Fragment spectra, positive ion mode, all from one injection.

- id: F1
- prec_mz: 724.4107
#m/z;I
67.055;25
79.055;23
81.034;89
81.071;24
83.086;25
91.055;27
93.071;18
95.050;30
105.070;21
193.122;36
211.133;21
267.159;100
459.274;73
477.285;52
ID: By mass alone: 105.070 C8H9+, 95.050 C6H7O+, 93.071 C7H9+, 91.055 C7H7+. Collision energy 27.5.

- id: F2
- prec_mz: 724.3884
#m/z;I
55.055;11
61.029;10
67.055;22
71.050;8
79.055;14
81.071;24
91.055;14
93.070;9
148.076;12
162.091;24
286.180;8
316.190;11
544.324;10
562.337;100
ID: Precursor loses C6H10O5 to 562.337. By mass alone: 148.076 C9H10NO+, 93.070 C7H9+, 91.055 C7H7+, 79.055 C6H7+. Collision energy 27.5.

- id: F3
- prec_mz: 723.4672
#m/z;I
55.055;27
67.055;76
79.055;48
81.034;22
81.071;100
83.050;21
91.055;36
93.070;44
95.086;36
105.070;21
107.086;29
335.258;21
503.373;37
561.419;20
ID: Best ion formula, uncertain: C40H67O11+. Collision energy 27.5.
Annotated peaks: 503.373 C31H51O5+ | 335.258 C21H35O3+ | 107.086 C8H11+ | 105.070 C8H9+ | 95.086 C7H11+ | 93.070 C7H9+ | 91.055 C7H7+ | 83.050 C5H7O+ | 81.071 C6H9+ | 81.034 C5H5O+ | 79.055 C6H7+ | 67.055 C5H7+ | 55.055 C4H7+

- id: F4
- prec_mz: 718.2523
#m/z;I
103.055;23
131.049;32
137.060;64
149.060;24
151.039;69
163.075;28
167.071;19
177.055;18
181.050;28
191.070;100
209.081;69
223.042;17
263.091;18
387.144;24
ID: Formula candidates: C29H45NNaO18+ 0.50. If right, neutral C29H45NO18, [M+Na]+. Assuming C29H45NNaO18+: assigned ions: 387.144 C21H23O7+, 263.091 C14H15O5+, 223.042 C5H12NaO8+, 209.081 C11H13O4+, 191.070 C11H11O3+, 181.050 C9H9O4+, 177.055 C10H9O3+, 167.071 C9H11O3+, 163.075 C10H11O2+, 151.039 C8H7O3+, 149.060 C9H9O2+, 137.060 C8H9O2+, 131.049 C9H7O+, 103.055 C8H7+. Collision energy 27.5.

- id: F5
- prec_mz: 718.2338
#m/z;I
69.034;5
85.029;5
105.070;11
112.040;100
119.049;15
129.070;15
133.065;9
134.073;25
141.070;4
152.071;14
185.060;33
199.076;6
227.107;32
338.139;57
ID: Formula candidates: C34H40NO16+ 0.76. If right, neutral C34H36O16, [M+NH4]+. Assuming C34H40NO16+: peaks explained: 338.139 C20H20NO4+, 227.107 C15H15O2+, 199.076 C13H11O2+, 185.060 C12H9O2+, 152.071 C8H10NO2+, 141.070 C11H9+, 133.065 C9H9O+, 129.070 C10H9+, 119.049 C8H7O+, 105.070 C8H9+, 85.029 C4H5O2+, 69.034 C4H5O+. Collision energy 27.5.

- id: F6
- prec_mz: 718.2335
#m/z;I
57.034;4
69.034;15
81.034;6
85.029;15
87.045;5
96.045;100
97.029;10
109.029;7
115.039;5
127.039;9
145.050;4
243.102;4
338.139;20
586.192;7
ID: C34H40NO16+; most likely C34H39NO16 as [M+H]+. No structure assigned. Collision energy 27.5.
Annotated peaks: 586.192 C29H32NO12+ | 338.139 C20H20NO4+ | 127.039 C6H7O3+ | 115.039 C5H7O3+ | 109.029 C6H5O2+ | 97.029 C5H5O2+ | 96.045 C5H6NO+ | 87.045 C4H7O2+ | 85.029 C4H5O2+ | 81.034 C5H5O+ | 69.034 C4H5O+

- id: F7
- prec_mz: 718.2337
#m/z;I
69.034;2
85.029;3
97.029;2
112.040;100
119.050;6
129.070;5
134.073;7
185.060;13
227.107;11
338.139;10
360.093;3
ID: Formula candidates: C34H40NO16+ 0.81. Assuming C34H40NO16+: fragment formulas: 338.139 C20H20NO4+, 227.107 C15H15O2+, 185.060 C12H9O2+, 129.070 C10H9+, 119.050 C8H7O+. Collision energy 27.5.

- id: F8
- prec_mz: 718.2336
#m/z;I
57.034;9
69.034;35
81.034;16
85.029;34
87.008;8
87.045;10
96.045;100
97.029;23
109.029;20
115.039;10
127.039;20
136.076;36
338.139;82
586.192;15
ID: C34H40NO16+; most likely C34H39NO16 as [M+H]+. No structure assigned. Collision energy 27.5.
Annotated peaks: 586.192 C29H32NO12+ | 338.139 C20H20NO4+ | 136.076 C8H10NO+ | 127.039 C6H7O3+ | 115.039 C5H7O3+ | 109.029 C6H5O2+ | 97.029 C5H5O2+ | 96.045 C5H6NO+ | 87.045 C4H7O2+ | 87.008 C3H3O3+ | 85.029 C4H5O2+ | 81.034 C5H5O+ | 69.034 C4H5O+ | 57.034 C3H5O+

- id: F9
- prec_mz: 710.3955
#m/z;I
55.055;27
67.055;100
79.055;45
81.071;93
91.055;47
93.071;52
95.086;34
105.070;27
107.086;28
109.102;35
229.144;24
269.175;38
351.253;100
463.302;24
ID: C33H60NO15+; most likely C33H56O15 as [M+NH4]+. No structure assigned. Collision energy 27.5.
Annotated peaks: 351.253 C21H35O4+ | 269.175 C15H25O4+ | 229.144 C12H21O4+ | 109.102 C8H13+ | 107.086 C8H11+ | 105.070 C8H9+ | 95.086 C7H11+ | 93.071 C7H9+ | 91.055 C7H7+ | 81.071 C6H9+ | 79.055 C6H7+ | 67.055 C5H7+ | 55.055 C4H7+

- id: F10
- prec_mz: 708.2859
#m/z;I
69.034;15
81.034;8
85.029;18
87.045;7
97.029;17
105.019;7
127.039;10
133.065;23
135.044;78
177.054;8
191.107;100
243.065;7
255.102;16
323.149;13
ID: C34H46NO15+; most likely C34H42O15 as [M+NH4]+. No structure assigned. Collision energy 27.5.
Annotated peaks: 323.149 C17H23O6+ | 255.102 C16H15O3+ | 243.065 C14H11O4+ | 191.107 C12H15O2+ | 177.054 C10H9O3+ | 135.044 C8H7O2+ | 133.065 C9H9O+ | 127.039 C6H7O3+ | 105.019 C3H5O4+ | 97.029 C5H5O2+ | 87.045 C4H7O2+ | 85.029 C4H5O2+ | 81.034 C5H5O+ | 69.034 C4H5O+

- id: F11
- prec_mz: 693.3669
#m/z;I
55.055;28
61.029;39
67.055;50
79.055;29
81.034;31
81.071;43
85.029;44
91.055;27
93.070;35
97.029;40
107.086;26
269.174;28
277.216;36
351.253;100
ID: Best ion formula, uncertain: C33H57O15+. Collision energy 27.5.
Annotated peaks: 351.253 C21H35O4+ | 277.216 C18H29O2+ | 269.174 C15H25O4+ | 107.086 C8H11+ | 97.029 C5H5O2+ | 93.070 C7H9+ | 91.055 C7H7+ | 85.029 C4H5O2+ | 81.071 C6H9+ | 81.034 C5H5O+ | 79.055 C6H7+ | 67.055 C5H7+ | 61.029 C2H5O2+ | 55.055 C4H7+

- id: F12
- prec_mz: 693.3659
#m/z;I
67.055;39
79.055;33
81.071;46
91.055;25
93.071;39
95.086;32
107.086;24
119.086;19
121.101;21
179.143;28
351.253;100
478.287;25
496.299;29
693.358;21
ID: Best ion formula, uncertain: C33H57O15+. Collision energy 27.5.
Annotated peaks: 351.253 C21H35O4+ | 179.143 C12H19O+ | 121.101 C9H13+ | 119.086 C9H11+ | 107.086 C8H11+ | 95.086 C7H11+ | 93.071 C7H9+ | 91.055 C7H7+ | 81.071 C6H9+ | 79.055 C6H7+ | 67.055 C5H7+

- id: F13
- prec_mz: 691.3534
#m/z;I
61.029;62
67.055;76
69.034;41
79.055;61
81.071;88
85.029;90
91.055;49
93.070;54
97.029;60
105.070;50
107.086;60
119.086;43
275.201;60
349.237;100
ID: Best ion formula, uncertain: C33H55O15+. Collision energy 27.5.
Annotated peaks: 349.237 C21H33O4+ | 275.201 C18H27O2+ | 119.086 C9H11+ | 107.086 C8H11+ | 105.070 C8H9+ | 97.029 C5H5O2+ | 93.070 C7H9+ | 91.055 C7H7+ | 85.029 C4H5O2+ | 81.071 C6H9+ | 79.055 C6H7+ | 69.034 C4H5O+ | 67.055 C5H7+ | 61.029 C2H5O2+

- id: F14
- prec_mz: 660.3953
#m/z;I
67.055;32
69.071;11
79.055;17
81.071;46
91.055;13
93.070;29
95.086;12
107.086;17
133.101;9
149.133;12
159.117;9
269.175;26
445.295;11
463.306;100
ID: C33H58NO12+; most likely C33H54O12 as [M+NH4]+. No structure assigned. Collision energy 27.5.
Annotated peaks: 463.306 C27H43O6+ | 269.175 C15H25O4+ | 159.117 C12H15+ | 149.133 C11H17+ | 133.101 C10H13+ | 107.086 C8H11+ | 95.086 C7H11+ | 93.070 C7H9+ | 91.055 C7H7+ | 81.071 C6H9+ | 79.055 C6H7+ | 69.071 C5H9+ | 67.055 C5H7+

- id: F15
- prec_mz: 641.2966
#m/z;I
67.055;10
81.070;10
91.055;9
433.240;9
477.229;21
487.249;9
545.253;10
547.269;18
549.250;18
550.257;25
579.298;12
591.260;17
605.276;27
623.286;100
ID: C36H41N4O7+; most likely C36H40N4O7 as [M+H]+. No structure assigned. Class: Tetrapyrroles and derivatives. Collision energy 27.5.
Annotated peaks: 623.286 C36H39N4O6+ (loss of H2O) | 605.276 C36H37N4O5+ (loss of 2 H2O) | 591.260 C35H35N4O5+ (loss of CH6O2) | 579.298 C35H39N4O4+ (loss of CH2O3) | 550.257 C30H36N3O7+ (loss of C6H5N) | 549.250 C33H33N4O4+ (loss of C3H8O3) | 547.269 C33H39O7+ (loss of C3H2N4) | 433.240 C29H29N4+ | 91.055 C7H7+ | 81.070 C6H9+ | 67.055 C5H7+

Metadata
Source given for the study: Artocarpus heterophyllus
Mass spectrometer: Q Exactive
Data set: Reference metabolome of Artocarpus heterophyllus, several tissues, redundant spectra removed
